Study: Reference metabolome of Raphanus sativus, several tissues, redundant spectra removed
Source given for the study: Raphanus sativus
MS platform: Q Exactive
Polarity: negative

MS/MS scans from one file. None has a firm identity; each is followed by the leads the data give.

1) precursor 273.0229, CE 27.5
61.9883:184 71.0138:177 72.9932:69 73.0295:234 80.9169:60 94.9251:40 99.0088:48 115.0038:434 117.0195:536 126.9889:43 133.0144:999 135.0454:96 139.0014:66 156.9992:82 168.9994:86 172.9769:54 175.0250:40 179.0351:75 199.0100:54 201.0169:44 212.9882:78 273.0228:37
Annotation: Low-mass fragments fit 117.0195 C4H5O4-, 115.0038 C4H3O4-, 73.0295 C3H5O2-, 72.9932 C2HO3-, 71.0138 C3H3O2-.

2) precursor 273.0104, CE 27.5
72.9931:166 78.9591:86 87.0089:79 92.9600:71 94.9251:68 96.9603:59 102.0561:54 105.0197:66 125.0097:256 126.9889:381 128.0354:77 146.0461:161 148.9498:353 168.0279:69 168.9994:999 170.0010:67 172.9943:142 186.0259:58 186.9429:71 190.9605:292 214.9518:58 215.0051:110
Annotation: Low-mass fragments fit 72.9931 C2HO3-.

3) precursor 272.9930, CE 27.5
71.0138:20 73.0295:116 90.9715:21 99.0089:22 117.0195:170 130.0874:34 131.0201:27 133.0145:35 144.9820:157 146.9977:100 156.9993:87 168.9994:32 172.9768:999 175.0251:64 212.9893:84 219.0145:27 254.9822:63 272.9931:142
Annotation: Candidate ion formulas, none certain: C6H9O10S- (score 0.55, explains 82%). Top candidate: [M-H]- of C6H10O10S. If C6H9O10S-: peaks explained: 254.9822 C6H7O9S-, 212.9893 C4H5O10-, 175.0251 C6H7O6-, 172.9768 C2H5O7S-, 156.9993 C2H5O8-, 144.9820 CH5O6S-, 117.0195 C4H5O4-, 73.0295 C3H5O2-.

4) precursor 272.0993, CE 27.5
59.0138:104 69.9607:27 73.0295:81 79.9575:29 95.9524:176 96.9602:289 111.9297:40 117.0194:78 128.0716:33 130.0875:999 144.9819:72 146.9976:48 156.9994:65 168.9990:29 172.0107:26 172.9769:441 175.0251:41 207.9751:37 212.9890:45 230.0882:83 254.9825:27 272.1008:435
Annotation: Low-mass fragments fit 73.0295 C3H5O2-, 59.0138 C2H3O2-.

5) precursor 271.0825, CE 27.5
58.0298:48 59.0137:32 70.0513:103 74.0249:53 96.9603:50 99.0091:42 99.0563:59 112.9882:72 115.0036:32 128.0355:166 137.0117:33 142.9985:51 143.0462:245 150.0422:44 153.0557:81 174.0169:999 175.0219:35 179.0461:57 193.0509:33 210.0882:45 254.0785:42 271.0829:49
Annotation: Low-mass fragments fit 153.0557 C8H9O3-, 143.0462 C5H7N2O3-, 142.9985 C5H3O5-, 128.0355 C5H6NO3-, 99.0563 C4H7N2O-, 74.0249 C2H4NO2-.

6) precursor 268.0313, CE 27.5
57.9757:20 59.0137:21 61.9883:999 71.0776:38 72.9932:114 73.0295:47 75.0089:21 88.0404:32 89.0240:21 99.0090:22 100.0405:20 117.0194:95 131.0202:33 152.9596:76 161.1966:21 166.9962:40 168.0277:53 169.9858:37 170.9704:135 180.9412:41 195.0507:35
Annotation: Candidate ion formulas, none certain: C7H10NO10- (score 0.60, explains 59%). If C7H10NO10-: peaks explained: 117.0194 C4H5O4-, 73.0295 C3H5O2-, 72.9932 C2HO3-.

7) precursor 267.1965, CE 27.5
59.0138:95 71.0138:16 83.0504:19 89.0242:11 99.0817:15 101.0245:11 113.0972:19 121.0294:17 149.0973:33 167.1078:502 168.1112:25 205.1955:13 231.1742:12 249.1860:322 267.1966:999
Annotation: Tentatively the lipid FA 16:2;O (C16H28O3, [M-H]-).
Assigned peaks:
  267.1966 C16H27O3- (precursor)
  249.1860 C16H25O2-
  167.1078 C10H15O2-
  149.0973 C10H13O-
  59.0138 C2H3O2-

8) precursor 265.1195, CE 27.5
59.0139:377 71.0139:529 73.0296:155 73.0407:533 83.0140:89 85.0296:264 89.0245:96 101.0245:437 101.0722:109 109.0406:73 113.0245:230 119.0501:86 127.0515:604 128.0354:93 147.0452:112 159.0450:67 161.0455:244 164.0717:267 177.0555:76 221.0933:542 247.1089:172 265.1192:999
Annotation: Tentatively H-Thr-Phe-OH, CC(O)C(N)C(=O)NC(Cc1ccccc1)C(=O)O or a related isomer (C13H18N2O4, [M-H]-). Likely class: Carboxylic acids and derivatives.
Assigned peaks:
  265.1192 C13H17N2O4- (precursor)
  247.1089 C13H15N2O3-
  221.0933 C11H13N2O3-
  177.0555 C10H9O3-
  164.0717 C9H10NO2-
  159.0450 C10H7O2-
  147.0452 C9H7O2-
  128.0354 C5H6NO3-
  127.0515 C5H7N2O2-
  119.0501 C8H7O-
  113.0245 C5H5O3-
  109.0406 C5H5N2O-
  101.0722 C4H9N2O-
  101.0245 C4H5O3-
  89.0245 C3H5O3-
  85.0296 C4H5O2-
  83.0140 C4H3O2-
  73.0407 C2H5N2O-
  73.0296 C3H5O2-
  71.0139 C3H3O2-
  59.0139 C2H3O2-
Possible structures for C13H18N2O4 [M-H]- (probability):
  H-Thr-Phe-OH, CC(O)C(N)C(=O)NC(Cc1ccccc1)C(=O)O (0.18)
  something else (0.82)

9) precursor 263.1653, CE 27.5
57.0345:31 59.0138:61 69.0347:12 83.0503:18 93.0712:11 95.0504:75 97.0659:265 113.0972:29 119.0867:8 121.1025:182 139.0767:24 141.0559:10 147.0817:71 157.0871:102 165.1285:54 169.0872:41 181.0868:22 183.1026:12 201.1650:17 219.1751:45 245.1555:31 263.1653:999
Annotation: Tentatively the lipid FA 16:4;O (C16H24O3, [M-H]-).
Assigned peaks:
  263.1653 C16H23O3- (precursor)
  245.1555 C16H21O2-
  219.1751 C15H23O-
  201.1650 C15H21-
  183.1026 C10H15O3-
  181.0868 C10H13O3-
  169.0872 C9H13O3-
  165.1285 C11H17O-
  157.0871 C8H13O3-
  147.0817 C10H11O-
  139.0767 C8H11O2-
  121.1025 C9H13-
  113.0972 C7H13O-
  97.0659 C6H9O-
  95.0504 C6H7O-
  93.0712 C7H9-
  83.0503 C5H7O-
  69.0347 C4H5O-
  59.0138 C2H3O2-
  57.0345 C3H5O-

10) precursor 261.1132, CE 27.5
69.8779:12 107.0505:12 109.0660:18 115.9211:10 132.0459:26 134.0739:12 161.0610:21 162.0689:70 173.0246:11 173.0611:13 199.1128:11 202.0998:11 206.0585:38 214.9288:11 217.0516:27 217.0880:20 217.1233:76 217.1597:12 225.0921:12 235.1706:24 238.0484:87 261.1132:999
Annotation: The ion is C15H17O4-. Likely class: Benzene and substituted derivatives.
Assigned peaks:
  261.1132 C15H17O4- (precursor)
  225.0921 C15H13O2-
  217.1233 C14H17O2-
  217.0880 C13H13O3-
  217.0516 C12H9O4-
  206.0585 C11H10O4-•
  202.0998 C13H14O2-•
  199.1128 C14H15O-
  173.0611 C11H9O2-
  162.0689 C10H10O2-•
  161.0610 C10H9O2-
  134.0739 C9H10O-•
  109.0660 C7H9O-
  107.0505 C7H7O-

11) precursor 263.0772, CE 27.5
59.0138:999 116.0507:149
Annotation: Likely formula C10H16O8 ([M-H]-, ion C10H15O8-).
Assigned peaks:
  59.0138 C2H3O2-

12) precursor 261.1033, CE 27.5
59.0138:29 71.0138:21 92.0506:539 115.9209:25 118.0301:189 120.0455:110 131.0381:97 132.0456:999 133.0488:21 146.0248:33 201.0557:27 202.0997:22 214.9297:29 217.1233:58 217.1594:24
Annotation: Likely formula C17H14N2O ([M-H]-, ion C17H13N2O-).
Assigned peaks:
  132.0456 C8H6NO-
  120.0455 C7H6NO-
  118.0301 C7H4NO-
  92.0506 C6H6N-

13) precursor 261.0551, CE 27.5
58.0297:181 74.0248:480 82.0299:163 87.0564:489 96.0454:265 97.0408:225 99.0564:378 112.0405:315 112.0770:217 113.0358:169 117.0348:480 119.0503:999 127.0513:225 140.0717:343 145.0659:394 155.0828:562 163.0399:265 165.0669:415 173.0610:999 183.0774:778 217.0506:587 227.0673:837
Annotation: Precursor loses H2S to 227.0673. Low-mass fragments fit 165.0669 C8H9N2O2-, 155.0828 C7H11N2O2-, 140.0717 C7H10NO2-, 127.0513 C5H7N2O2-, 113.0358 C4H5N2O2-, 112.0770 C6H10NO-, 112.0405 C5H6NO2-, 99.0564 C4H7N2O-, 97.0408 C4H5N2O-, 96.0454 C5H6NO-, 87.0564 C3H7N2O-, 82.0299 C4H4NO-, 74.0248 C2H4NO2-, 58.0297 C2H4NO-. Commonly read as 74.0248 (glycinate), though other structures fit. Candidate ion formulas, none certain: C9H13N2O5S- (score 0.48, explains 72%).

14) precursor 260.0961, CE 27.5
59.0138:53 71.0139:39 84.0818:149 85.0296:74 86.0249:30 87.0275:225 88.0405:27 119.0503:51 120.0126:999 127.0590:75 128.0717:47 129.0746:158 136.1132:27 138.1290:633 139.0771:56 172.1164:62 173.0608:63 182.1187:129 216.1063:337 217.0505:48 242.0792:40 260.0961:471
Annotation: Precursor loses CO2 to 216.1063. Candidate ion formulas, none certain: C11H18NO4S- (score 0.87, explains 90%). Top candidate: [M-H]- of C11H19NO4S. If C11H18NO4S-: fragments: 216.1063 C10H18NO2S-, 182.1187 C10H16NO2-, 173.0608 C11H9O2-, 172.1164 C9H18NS-, 139.0771 C8H11O2-, 138.1290 C9H16N-, 129.0746 C7H13S-, 128.0717 C6H10NO2-, 127.0590 C7H11S-, 120.0126 C3H6NO2S-, 119.0503 C8H7O-, 87.0275 C4H7S-, 85.0296 C4H5O2-, 84.0818 C5H10N-, 59.0138 C2H3O2-.

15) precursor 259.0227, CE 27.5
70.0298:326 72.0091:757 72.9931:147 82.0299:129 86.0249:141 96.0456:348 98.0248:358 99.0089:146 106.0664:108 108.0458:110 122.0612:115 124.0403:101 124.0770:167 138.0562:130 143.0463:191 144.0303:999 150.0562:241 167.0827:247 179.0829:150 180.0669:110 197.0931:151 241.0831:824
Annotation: Low-mass fragments fit 144.0303 C5H6NO4-, 143.0463 C5H7N2O3-, 124.0403 C6H6NO2-, 108.0458 C6H6NO-, 99.0089 C4H3O3-, 98.0248 C4H4NO2-, 96.0456 C5H6NO-, 86.0249 C3H4NO2-, 82.0299 C4H4NO-, 72.9931 C2HO3-, 72.0091 C2H2NO2-, 70.0298 C3H4NO-.

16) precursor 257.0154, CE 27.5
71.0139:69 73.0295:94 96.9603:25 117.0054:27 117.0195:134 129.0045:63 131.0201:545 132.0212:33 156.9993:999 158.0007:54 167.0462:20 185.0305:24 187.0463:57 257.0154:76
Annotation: Unknown.

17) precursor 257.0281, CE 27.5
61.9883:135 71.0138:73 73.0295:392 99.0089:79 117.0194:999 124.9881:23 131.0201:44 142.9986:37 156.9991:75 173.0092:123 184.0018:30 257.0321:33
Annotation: Low-mass fragments fit 117.0194 C4H5O4-, 99.0089 C4H3O3-, 73.0295 C3H5O2-, 71.0138 C3H3O2-.

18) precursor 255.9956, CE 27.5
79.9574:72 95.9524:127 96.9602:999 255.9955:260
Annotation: Likely formula C6H11NO6S2 ([M-H]-, ion C6H10NO6S2-).
Assigned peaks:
  255.9955 C6H10NO6S2- (precursor)
  96.9602 HO4S-

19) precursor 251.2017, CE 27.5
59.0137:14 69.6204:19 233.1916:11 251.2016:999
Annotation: The ion is C16H27O2-. Likely class: Fatty Acyls.
Assigned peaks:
  251.2016 C16H27O2- (precursor)
  233.1916 C16H25O-
  59.0137 C2H3O2-

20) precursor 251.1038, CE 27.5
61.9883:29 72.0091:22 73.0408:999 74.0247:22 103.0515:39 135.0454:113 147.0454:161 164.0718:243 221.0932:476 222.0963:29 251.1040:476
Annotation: [M-H]- of C12H16N2O4; probably Ser-phe, NC(CO)C(=O)NC(Cc1ccccc1)C(=O)O or a near isomer. Likely class: Carboxylic acids and derivatives.
Assigned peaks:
  251.1040 C12H15N2O4- (precursor)
  221.0932 C11H13N2O3-
  164.0718 C9H10NO2-
  147.0454 C9H7O2-
  135.0454 C8H7O2-
  73.0408 C2H5N2O-
Possible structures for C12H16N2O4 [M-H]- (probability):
  Ser-phe, NC(CO)C(=O)NC(Cc1ccccc1)C(=O)O (0.88)
  something else (0.12)

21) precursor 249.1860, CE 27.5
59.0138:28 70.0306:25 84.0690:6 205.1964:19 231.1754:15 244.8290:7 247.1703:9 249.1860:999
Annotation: Likely formula C16H26O2 ([M-H]-, ion C16H25O2-). Likely class: Fatty Acyls.
Assigned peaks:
  249.1860 C16H25O2- (precursor)
  231.1754 C16H23O-
  205.1964 C15H25-
  59.0138 C2H3O2-

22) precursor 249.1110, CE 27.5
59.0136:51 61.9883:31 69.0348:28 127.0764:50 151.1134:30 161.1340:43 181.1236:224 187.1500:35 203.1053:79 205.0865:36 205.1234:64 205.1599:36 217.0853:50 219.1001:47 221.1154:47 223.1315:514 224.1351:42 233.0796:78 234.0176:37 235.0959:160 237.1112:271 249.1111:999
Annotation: Precursor loses CH2O2 to 203.1053. Low-mass fragments fit 151.1134 C10H15O-, 127.0764 C7H11O2-, 69.0348 C4H5O-, 59.0136 C2H3O2-.
